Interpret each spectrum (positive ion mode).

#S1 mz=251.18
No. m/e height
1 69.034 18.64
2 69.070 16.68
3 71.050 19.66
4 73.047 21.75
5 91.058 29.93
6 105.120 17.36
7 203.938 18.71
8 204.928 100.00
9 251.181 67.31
By mass alone: 69.070 C5H9+. Elutes at 3.9 min.

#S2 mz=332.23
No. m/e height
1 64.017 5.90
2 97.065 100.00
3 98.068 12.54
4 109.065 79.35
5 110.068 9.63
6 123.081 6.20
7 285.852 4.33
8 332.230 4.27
[M+H]+ of C21H30O3; a weak lead is 21-hydroxyprogesterone64-85-7, CC12CCC(=O)C=C1CCC1C2CCC2(C)C(C(=O)CO)CCC12 or something close to it. The selected precursor is its M+1 isotope peak. (p = 0.66). Elutes at 4.1 min.

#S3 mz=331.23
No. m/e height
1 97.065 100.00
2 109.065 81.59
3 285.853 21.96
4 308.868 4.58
By mass alone: 109.065 C7H9O+, 97.065 C6H9O+. Elutes at 4.2 min.

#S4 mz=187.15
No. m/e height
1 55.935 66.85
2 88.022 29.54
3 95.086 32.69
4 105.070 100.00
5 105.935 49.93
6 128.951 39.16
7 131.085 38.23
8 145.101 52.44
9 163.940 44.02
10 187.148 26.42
By mass alone: 105.070 C8H9+, 95.086 C7H11+. Elutes at 4.1 min.

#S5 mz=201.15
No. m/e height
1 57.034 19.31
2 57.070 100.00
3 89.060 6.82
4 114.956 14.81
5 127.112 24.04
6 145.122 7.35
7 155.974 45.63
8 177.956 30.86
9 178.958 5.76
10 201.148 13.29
By mass alone: 127.112 C8H15O+, 89.060 C4H9O2+, 57.034 C3H5O+. Elutes at 3.8 min.

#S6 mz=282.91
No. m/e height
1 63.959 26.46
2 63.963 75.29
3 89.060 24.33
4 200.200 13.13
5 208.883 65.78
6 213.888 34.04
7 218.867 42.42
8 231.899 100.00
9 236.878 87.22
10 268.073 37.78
Reads as inorganic or metal-containing ion. (p = 0.80). Elutes at 4.2 min.

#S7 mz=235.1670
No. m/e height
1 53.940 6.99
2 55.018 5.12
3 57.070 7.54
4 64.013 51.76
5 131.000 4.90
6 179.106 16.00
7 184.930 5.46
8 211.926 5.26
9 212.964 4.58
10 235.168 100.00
By mass alone: 55.018 C3H3O+. Elutes at 3.8 min.

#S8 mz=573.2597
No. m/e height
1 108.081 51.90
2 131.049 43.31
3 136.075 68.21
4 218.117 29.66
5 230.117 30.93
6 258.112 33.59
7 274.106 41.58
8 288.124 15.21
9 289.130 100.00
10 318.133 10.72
By mass alone: 136.075 C8H10NO+, 108.081 C7H10N+. Often a marker: 136.075 (tyrosine immonium); isomers are possible. Elutes at 3.8 min.

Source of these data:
Organism or sample type: Euphorbiaceae
Acquired on: Q-Exactive Plus
Preparation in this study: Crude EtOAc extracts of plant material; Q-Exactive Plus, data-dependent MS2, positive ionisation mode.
Material: plant crude extract
Setting: New Caledonia
Method: Q-Exactive Plus, ddMS2, positive mode
Extract: ethyl acetate
Dataset: New Caledonian Euphorbiaceae part1
